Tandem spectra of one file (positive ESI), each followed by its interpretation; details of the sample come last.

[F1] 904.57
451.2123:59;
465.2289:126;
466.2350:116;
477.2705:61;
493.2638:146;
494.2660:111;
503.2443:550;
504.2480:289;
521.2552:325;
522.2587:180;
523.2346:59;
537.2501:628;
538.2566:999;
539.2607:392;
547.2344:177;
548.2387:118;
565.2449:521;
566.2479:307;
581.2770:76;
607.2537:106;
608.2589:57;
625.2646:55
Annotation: Ion C55H75N4O7+, likely [M+H]+ of C55H74N4O7; structure open. Class: Tetrapyrroles and derivatives. What was isolated is the M+1 isotope of that ion. RT = 556 s

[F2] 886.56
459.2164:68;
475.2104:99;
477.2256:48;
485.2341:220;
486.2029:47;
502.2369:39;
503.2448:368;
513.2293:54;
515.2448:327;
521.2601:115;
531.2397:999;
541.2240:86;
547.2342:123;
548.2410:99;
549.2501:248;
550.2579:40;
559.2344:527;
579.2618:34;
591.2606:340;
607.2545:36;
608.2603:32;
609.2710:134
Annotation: Ion formula probably C55H73N4O6+. What was isolated is the M+1 isotope of that ion. RT = 556 s

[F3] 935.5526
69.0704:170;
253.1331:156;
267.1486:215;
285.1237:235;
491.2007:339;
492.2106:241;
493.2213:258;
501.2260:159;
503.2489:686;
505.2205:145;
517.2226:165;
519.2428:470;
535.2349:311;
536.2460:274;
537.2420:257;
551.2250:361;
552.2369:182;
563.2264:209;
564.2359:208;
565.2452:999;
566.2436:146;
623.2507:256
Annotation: Small ions: 69.0704 C5H9+. No confident formula. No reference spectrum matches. RT = 557 s

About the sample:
Organism: Euphorbiaceae
Acquired on: Q-Exactive Plus
Preparation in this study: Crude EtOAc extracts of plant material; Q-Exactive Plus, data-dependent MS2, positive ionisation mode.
Setting: New Caledonia
Material: plant crude extract
Method: Q-Exactive Plus, ddMS2, positive mode
Extract: ethyl acetate
Data set: New Caledonian Euphorbiaceae part1
Tags: euphorbiaceae, new-caledonia
MassIVE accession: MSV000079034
